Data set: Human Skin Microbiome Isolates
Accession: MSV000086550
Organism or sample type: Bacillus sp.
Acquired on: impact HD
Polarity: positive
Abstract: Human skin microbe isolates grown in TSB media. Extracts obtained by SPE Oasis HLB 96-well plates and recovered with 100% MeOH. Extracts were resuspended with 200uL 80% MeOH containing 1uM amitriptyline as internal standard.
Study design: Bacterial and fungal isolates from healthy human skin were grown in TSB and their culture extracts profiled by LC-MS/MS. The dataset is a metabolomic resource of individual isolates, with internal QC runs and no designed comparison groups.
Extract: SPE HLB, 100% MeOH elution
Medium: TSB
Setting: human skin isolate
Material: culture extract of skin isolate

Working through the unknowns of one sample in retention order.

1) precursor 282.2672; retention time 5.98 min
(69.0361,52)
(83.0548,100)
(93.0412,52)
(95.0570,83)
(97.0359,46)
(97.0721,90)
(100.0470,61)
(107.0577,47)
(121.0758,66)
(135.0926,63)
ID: No annotation.

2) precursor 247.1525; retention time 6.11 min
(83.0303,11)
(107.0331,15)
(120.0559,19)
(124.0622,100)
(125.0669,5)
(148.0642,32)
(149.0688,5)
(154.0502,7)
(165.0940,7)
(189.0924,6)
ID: Unassigned.

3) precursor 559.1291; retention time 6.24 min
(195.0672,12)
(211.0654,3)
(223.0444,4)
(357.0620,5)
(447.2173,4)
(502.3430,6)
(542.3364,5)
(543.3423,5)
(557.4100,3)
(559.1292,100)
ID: Ion formula probably C26H25ClN6NaO3S+. A better scan would help confirm this.

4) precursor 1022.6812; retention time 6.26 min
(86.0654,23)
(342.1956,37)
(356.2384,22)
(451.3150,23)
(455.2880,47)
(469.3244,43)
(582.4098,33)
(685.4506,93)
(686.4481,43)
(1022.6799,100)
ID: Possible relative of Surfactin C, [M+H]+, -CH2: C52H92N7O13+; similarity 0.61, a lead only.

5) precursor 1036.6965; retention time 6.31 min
(227.1594,31)
(342.1930,36) [C18H24N5O2+]
(455.2820,60)
(469.3246,23)
(582.4125,25)
(685.4493,48)
(699.4672,60)
(700.4726,22)
(923.6057,18) [C47H83N6O12+]
(1036.6957,100) [C53H94N7O13+ (precursor)]
ID: Ion formula probably C53H94N7O13+. Another ion of the same compound would help confirm this.

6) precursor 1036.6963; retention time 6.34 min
(227.1597,29)
(342.1936,34)
(455.2822,61) [C17H39N6O8+]
(483.3388,16) [C21H47N4O8+]
(582.4103,21) [C31H56N3O7+]
(685.4509,71)
(686.4535,27)
(699.4655,36)
(1018.6835,16)
(1036.6947,100) [C53H94N7O13+ (precursor)]
ID: Ion formula probably C53H94N7O13+. Another ion of the same compound would help confirm this.

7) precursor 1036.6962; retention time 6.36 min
(227.1596,28)
(342.1936,34)
(352.2399,20) [C24H32O2+•]
(455.2820,61)
(483.3392,23) [C21H47N4O8+]
(596.4263,19)
(685.4510,83)
(686.4537,32)
(699.4643,22)
(1036.6956,100) [C53H94N7O13+ (precursor)]
ID: Ion formula probably C53H94N7O13+. Another ion of the same compound would help confirm this.

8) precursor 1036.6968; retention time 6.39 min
(227.1595,32)
(342.1935,36)
(352.2406,24) [C24H32O2+•]
(455.2820,63)
(483.3399,28) [C21H47N4O8+]
(582.4092,20)
(596.4267,24)
(685.4509,96)
(686.4531,36)
(1036.6959,100) [C53H94N7O13+ (precursor)]
ID: Ion formula probably C53H94N7O13+. Another ion of the same compound would help confirm this.

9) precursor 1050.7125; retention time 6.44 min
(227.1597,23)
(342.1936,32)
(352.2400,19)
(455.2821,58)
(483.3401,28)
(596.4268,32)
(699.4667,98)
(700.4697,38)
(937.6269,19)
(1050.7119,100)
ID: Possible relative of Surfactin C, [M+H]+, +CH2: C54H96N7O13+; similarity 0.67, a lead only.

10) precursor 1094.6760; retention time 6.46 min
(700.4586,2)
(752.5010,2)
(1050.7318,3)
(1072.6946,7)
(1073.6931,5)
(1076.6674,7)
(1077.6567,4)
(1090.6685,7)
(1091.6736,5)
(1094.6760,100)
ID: Ion formula probably C58H92N7O13+. A better scan would help confirm this.

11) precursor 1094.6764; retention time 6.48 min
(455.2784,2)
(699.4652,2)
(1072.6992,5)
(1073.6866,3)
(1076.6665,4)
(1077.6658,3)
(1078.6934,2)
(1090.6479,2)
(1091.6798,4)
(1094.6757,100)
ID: Ion formula probably C58H92N7O13+. A better scan would help confirm this.

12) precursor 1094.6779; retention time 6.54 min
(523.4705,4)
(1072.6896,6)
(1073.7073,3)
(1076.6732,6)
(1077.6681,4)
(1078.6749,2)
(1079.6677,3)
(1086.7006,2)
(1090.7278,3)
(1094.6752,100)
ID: Ion formula probably C58H92N7O13+. A better scan would help confirm this.

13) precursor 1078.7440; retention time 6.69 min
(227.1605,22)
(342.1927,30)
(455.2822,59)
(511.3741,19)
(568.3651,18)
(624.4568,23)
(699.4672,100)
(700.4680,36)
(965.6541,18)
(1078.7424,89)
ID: Unassigned.

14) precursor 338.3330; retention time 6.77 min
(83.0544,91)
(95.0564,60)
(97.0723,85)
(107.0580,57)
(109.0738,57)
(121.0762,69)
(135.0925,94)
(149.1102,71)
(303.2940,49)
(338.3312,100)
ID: Small ions: 121.0762 C7H9N2+.

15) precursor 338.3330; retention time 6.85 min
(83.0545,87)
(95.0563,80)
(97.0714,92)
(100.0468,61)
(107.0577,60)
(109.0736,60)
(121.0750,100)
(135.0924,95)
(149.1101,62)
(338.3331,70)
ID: Unassigned.

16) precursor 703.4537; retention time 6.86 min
(194.9847,100)
(195.9894,3)
(223.0486,4)
(299.0502,4) [C7H17NaO9P+]
(355.0612,8)
(359.0201,3)
(509.4543,17) [C30H62NaO4+]
(510.4546,7)
(531.4330,3)
(703.4544,13)
ID: Ion formula probably C35H69NaO10P+.

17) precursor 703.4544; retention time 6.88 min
(194.9846,100)
(223.0479,6)
(284.9982,4)
(299.0498,6)
(355.0627,11)
(356.0605,4)
(359.0197,5)
(509.4539,18) [C30H62NaO4+]
(510.4572,8)
(703.4524,10) [C35H69NaO10P+ (precursor)]
ID: Ion formula probably C35H69NaO10P+.

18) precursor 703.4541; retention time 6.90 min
(194.9846,100)
(223.0479,12)
(284.9973,8) [C5H11NaO10P+]
(299.0507,12) [C7H17NaO9P+]
(355.0605,24)
(356.0620,7)
(359.0201,10)
(509.4542,17) [C30H62NaO4+]
(510.4556,7)
(703.4523,12) [C35H69NaO10P+ (precursor)]
ID: Ion formula probably C35H69NaO10P+.

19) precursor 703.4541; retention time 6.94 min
(194.9845,100)
(223.0481,10)
(299.0509,12) [C7H17NaO9P+]
(355.0616,24)
(356.0626,7)
(359.0214,11)
(371.0922,5)
(509.4536,20) [C30H62NaO4+]
(510.4550,8)
(703.4514,16) [C35H69NaO10P+ (precursor)]
ID: Ion formula probably C35H69NaO10P+.

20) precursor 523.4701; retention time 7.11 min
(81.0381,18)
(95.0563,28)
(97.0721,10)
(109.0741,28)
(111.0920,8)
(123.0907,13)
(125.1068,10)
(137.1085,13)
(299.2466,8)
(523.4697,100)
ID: Small ions: 125.1068 C7H13N2+, 111.0920 C6H11N2+.

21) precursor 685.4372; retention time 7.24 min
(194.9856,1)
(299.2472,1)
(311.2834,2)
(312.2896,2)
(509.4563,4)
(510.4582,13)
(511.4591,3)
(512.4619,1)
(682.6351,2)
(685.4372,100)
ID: Ion formula probably C37H67O7P2+. A better scan would help confirm this.

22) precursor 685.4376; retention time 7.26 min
(109.0726,1)
(194.9825,2) [CH9O7P2+]
(297.2672,1)
(299.2475,1)
(311.2825,2)
(509.4565,2) [C32H61O4+]
(510.4562,13)
(511.4568,2)
(512.4646,1)
(685.4369,100) [C37H67O7P2+ (precursor)]
ID: Ion formula probably C37H67O7P2+. A better scan would help confirm this.

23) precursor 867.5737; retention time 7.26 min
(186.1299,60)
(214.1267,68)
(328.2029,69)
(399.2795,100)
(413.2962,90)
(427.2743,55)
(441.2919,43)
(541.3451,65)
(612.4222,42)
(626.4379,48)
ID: No annotation.

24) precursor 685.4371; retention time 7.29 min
(123.0916,1)
(194.9837,1)
(286.2391,1)
(299.2514,1)
(311.2823,1)
(509.4554,1) [C32H61O4+]
(510.4574,8)
(511.4574,2)
(683.3837,1)
(685.4360,100) [C37H67O7P2+ (precursor)]
ID: Ion formula probably C37H67O7P2+. A better scan would help confirm this.

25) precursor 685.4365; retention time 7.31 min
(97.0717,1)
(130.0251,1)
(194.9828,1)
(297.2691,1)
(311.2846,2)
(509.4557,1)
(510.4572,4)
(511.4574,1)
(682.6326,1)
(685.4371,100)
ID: Ion formula probably C37H67O7P2+. A better scan would help confirm this.

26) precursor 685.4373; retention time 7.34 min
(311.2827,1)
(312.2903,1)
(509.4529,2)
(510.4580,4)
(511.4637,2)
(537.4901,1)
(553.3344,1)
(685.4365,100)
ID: Ion formula probably C37H67O7P2+. A better scan would help confirm this.

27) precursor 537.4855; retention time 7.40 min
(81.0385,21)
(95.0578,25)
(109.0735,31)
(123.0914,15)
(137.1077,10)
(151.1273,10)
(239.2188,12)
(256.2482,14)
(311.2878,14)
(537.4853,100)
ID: Small ions: 137.1077 C8H13N2+, 123.0914 C7H11N2+.

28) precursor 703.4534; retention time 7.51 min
(95.0555,2)
(176.9712,3)
(194.9845,100)
(195.9892,6)
(509.4528,20) [C30H62NaO4+]
(510.4605,9)
(511.4620,3)
(531.4389,4)
(701.4838,3)
(703.4528,24) [C35H69NaO10P+ (precursor)]
ID: Ion formula probably C35H69NaO10P+.

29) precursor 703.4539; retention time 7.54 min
(176.9727,3)
(194.9844,100)
(195.9879,4)
(196.9841,2)
(355.0663,3)
(509.4532,14) [C30H62NaO4+]
(510.4553,5)
(531.4391,3)
(701.5624,2)
(703.4556,28) [C35H69NaO10P+ (precursor)]
ID: Ion formula probably C35H69NaO10P+.

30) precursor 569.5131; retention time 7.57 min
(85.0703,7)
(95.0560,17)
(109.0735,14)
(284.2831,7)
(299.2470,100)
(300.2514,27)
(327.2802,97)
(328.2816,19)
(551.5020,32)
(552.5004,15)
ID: Neutral losses: H2O to 551.5020.
